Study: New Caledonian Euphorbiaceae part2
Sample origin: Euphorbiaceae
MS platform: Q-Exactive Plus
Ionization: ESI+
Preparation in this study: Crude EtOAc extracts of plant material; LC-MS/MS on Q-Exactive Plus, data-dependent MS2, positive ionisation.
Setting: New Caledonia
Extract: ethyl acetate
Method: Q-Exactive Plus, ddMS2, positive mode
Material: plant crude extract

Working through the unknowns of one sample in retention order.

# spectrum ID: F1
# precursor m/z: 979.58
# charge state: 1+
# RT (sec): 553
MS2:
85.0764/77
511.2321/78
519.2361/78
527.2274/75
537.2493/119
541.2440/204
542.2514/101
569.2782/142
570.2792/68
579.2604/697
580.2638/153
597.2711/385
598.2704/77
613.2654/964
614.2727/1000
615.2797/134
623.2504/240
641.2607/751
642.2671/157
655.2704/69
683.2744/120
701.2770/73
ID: Low-mass fragments fit 85.0764 C4H9N2+. No formula scored well. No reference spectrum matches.

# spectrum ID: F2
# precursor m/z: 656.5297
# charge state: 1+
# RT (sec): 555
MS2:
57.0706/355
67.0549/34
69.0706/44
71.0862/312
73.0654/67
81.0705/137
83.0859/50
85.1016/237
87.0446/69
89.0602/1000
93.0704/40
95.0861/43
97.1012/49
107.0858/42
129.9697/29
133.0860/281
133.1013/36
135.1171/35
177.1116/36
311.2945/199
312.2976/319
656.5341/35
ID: Low-mass fragments fit 89.0602 C4H9O2+, 71.0862 C5H11+, 57.0706 C4H9+. No formula scored well. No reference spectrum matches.

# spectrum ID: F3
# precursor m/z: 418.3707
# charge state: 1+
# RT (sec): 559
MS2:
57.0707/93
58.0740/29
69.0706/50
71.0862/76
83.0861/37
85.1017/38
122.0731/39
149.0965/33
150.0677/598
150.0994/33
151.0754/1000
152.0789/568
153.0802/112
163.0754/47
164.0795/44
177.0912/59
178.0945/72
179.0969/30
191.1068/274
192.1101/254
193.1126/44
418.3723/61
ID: Low-mass fragments fit 71.0862 C5H11+, 57.0707 C4H9+. No formula scored well. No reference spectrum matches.

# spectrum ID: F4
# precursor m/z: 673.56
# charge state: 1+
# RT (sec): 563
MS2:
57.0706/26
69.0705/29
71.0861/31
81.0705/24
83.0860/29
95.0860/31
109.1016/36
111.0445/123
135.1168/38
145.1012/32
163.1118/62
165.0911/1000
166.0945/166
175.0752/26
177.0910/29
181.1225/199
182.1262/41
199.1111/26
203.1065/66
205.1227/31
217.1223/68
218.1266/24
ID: Low-mass fragments fit 163.1118 C11H15O+, 111.0445 C6H7O2+. No formula scored well. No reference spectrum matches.

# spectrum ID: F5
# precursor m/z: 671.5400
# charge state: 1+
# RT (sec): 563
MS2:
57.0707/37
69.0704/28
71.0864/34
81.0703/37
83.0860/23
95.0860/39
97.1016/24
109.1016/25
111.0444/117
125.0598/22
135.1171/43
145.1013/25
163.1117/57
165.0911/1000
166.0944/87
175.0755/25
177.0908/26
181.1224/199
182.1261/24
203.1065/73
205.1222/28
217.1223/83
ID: Low-mass fragments fit 111.0444 C6H7O2+. No formula scored well. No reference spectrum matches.

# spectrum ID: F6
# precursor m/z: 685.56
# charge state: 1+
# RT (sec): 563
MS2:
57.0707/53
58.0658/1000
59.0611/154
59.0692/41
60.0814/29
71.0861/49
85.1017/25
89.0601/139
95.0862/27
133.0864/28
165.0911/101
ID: Low-mass fragments fit 89.0601 C4H9O2+, 59.0611 C2H7N2+, 58.0658 C3H8N+. No formula scored well. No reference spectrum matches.

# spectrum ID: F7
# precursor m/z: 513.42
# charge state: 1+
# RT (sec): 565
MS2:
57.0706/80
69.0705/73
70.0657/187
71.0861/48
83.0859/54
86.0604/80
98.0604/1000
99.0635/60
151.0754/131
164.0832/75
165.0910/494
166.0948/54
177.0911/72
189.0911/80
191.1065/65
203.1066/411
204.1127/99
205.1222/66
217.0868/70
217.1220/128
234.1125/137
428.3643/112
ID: Low-mass fragments fit 98.0604 C5H8NO+, 86.0604 C4H8NO+, 70.0657 C4H8N+. No formula scored well. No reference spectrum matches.

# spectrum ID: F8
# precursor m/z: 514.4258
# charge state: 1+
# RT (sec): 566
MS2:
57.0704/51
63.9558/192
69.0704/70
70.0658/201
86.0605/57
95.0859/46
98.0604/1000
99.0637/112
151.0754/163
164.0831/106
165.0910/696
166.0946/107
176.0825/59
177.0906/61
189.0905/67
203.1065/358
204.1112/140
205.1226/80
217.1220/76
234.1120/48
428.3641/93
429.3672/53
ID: Low-mass fragments fit 98.0604 C5H8NO+, 70.0658 C4H8N+, 69.0704 C5H9+. No formula scored well. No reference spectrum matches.
